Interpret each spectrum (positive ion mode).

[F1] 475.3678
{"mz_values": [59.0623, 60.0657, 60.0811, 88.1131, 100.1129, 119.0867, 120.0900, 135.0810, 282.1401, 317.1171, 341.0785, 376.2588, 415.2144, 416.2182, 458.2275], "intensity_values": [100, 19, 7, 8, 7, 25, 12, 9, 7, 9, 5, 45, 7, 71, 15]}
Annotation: Low-mass fragments fit 135.0810 C9H11O+, 100.1129 C6H14N+, 60.0811 C3H10N+. Formula: undetermined. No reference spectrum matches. tR 0.8 min.

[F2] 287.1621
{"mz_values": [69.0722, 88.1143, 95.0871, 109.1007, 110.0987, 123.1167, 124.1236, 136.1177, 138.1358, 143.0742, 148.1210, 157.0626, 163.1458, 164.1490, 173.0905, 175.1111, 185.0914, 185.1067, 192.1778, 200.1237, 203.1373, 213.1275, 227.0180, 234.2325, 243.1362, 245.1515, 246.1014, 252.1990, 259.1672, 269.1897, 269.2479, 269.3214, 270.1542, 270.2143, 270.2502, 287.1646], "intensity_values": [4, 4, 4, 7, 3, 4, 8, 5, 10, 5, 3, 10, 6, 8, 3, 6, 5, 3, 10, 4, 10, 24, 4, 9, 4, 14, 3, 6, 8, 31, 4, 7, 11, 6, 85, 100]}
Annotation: Mass differences fit C2H2O to 245.1515. Low-mass fragments fit 109.1007 C8H13+. Formula: undetermined. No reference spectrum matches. tR 1.1 min.

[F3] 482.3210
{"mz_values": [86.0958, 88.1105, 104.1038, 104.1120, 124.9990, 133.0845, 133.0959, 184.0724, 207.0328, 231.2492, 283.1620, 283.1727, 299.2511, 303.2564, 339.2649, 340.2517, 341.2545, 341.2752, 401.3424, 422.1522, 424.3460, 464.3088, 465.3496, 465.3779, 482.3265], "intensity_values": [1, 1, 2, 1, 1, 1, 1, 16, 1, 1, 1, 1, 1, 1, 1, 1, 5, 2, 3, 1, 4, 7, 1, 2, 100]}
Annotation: Mass differences fit H2O to 464.3088. Low-mass fragments fit 86.0958 C5H12N+. Formula: undetermined. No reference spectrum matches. tR 1.3 min.

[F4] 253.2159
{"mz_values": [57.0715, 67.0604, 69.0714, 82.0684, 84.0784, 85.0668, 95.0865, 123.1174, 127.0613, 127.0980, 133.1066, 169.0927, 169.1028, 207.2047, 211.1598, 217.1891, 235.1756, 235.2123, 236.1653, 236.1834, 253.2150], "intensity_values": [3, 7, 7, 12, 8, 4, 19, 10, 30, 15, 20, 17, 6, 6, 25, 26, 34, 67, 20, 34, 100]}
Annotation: Ion formula probably C16H29O2+. A better scan would help confirm this. tR 1.5 min.

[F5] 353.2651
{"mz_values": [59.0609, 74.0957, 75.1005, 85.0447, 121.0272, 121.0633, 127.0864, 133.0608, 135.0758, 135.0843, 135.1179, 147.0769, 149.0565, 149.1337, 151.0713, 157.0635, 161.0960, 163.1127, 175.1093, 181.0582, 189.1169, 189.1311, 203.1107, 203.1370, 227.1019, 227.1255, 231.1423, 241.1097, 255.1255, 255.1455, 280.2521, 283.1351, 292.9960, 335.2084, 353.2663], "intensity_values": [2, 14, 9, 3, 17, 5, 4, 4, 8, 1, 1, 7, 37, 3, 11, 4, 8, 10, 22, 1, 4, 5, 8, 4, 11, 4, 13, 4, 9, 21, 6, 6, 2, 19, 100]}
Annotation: Low-mass fragments fit 74.0957 C4H12N+, 59.0609 C2H7N2+. Formula: undetermined. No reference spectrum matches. tR 1.5 min.

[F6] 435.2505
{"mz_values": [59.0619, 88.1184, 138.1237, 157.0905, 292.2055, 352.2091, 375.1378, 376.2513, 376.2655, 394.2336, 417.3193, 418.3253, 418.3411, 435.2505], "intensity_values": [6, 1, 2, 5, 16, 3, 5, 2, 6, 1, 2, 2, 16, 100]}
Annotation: Ion formula probably C23H40KO5+. Another ion of the same compound would help confirm this. tR 1.6 min.

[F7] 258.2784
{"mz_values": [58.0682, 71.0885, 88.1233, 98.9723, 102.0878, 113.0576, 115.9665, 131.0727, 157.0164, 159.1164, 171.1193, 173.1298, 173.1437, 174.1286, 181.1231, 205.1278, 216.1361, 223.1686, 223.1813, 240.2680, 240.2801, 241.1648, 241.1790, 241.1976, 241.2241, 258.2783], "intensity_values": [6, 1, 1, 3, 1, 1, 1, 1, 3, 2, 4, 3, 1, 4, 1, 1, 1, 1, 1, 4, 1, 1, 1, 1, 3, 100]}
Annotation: Mass differences fit H2O to 240.2680. Ion formula probably C16H36NO+. tR 2.4 min.

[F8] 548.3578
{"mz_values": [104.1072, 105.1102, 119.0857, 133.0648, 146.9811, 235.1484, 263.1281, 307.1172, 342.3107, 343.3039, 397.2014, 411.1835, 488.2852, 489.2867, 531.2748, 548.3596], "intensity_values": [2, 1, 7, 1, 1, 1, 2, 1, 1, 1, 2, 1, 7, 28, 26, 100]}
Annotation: Ion formula probably C26H54NNaO7P+. What was isolated is the M+2 isotope of that ion. tR 2.4 min.

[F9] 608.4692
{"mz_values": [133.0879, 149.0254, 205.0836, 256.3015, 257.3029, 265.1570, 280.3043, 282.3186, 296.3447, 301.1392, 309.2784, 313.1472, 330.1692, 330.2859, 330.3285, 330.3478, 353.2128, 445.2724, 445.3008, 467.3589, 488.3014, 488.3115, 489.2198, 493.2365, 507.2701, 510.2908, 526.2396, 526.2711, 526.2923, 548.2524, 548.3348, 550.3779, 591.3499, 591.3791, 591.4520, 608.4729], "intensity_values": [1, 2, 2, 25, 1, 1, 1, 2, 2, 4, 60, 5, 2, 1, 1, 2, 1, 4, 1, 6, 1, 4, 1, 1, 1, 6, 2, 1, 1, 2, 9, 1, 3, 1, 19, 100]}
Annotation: Ion C32H66NO9+, likely [M+NH4]+ of C32H62O9; structure open. A better scan would help confirm this. Confidence 0.75. tR 3.0 min.
Structure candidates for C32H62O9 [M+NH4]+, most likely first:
CCCCCCCCC=CCCCCCCCC(=O)OCCOCCOCCOCCOCCOCCOCCO (in silico), p=12%
other, p=88%

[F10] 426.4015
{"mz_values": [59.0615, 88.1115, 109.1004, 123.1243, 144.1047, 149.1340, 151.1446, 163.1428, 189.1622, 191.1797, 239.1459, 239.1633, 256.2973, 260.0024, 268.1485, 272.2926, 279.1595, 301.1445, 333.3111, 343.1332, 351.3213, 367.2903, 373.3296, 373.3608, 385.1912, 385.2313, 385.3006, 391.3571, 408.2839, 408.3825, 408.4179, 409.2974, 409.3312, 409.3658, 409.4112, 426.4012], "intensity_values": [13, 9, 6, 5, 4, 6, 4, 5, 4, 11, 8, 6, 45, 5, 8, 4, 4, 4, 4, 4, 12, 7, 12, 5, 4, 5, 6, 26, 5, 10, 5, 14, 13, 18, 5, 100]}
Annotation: Low-mass fragments fit 109.1004 C8H13+, 88.1115 C5H14N+. Formula: undetermined. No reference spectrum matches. tR 3.0 min.

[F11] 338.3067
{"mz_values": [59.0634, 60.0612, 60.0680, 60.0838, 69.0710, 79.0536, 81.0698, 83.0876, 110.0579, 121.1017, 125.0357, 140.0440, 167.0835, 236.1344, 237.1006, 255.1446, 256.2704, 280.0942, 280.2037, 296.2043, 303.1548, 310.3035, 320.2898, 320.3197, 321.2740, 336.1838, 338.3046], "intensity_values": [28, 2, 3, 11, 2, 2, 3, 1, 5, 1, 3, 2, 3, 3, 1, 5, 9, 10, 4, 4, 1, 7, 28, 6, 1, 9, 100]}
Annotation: Low-mass fragments fit 81.0698 C6H9+, 79.0536 C6H7+. Formula: undetermined. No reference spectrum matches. tR 3.2 min.

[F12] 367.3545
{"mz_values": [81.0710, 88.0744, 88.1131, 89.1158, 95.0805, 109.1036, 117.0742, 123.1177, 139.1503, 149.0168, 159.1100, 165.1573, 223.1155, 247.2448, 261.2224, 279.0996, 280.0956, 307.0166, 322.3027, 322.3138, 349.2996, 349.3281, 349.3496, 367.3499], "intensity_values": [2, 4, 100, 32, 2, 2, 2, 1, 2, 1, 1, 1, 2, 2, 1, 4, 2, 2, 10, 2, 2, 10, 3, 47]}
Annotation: Ion formula probably C24H47O2+. tR 3.8 min.

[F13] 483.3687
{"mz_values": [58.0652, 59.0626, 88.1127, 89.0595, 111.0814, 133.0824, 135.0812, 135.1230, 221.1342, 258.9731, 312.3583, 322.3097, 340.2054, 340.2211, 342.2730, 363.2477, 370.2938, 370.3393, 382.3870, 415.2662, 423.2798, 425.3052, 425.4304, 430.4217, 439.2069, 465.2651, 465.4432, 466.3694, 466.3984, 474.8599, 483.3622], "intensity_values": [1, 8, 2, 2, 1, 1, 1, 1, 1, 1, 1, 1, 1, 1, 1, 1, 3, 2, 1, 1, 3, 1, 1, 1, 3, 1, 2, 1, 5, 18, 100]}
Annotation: Low-mass fragments fit 135.0812 C9H11O+, 89.0595 C4H9O2+, 88.1127 C5H14N+. Formula: undetermined. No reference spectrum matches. tR 3.9 min.

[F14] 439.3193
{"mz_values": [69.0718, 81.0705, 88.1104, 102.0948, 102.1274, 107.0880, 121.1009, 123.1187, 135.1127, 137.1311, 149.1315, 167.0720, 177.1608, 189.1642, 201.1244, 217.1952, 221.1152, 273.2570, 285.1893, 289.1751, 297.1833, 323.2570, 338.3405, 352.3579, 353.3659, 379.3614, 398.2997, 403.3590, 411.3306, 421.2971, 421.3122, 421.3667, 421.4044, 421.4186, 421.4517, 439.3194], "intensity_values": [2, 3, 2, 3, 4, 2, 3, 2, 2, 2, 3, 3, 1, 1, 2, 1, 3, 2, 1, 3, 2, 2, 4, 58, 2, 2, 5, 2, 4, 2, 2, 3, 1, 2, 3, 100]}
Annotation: Low-mass fragments fit 149.1315 C11H17+, 102.1274 C6H16N+. Formula: undetermined. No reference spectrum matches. tR 4.4 min.

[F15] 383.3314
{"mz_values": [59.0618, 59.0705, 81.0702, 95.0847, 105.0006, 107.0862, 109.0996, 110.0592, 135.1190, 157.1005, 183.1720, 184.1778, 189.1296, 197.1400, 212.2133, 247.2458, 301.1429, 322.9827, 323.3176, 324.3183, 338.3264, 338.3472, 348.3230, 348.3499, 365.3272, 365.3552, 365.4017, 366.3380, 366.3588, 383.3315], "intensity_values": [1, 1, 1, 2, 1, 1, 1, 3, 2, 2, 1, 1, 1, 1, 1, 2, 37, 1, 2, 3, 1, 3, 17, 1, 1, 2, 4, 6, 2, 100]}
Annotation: Ion formula probably C27H43O+. The call may need more than this one scan. tR 4.4 min.

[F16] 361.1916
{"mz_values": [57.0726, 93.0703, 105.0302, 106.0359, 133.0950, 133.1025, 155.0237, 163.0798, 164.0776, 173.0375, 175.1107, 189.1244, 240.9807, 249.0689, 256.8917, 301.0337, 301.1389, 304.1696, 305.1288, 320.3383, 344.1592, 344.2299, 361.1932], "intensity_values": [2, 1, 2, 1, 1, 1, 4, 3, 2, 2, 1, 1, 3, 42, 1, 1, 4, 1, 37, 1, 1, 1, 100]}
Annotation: Mass differences fit C4H8 to 305.1288. Ranked ion formulas (unconfirmed): C21H30O3P+, score 0.08. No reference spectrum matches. tR 4.7 min.

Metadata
Organism: Mus musculus
Treatment: high-fat diet plus streptozotocin
Material: dorsal root ganglia
Strain: C57BL/6
Time: 24 weeks of age
Dataset: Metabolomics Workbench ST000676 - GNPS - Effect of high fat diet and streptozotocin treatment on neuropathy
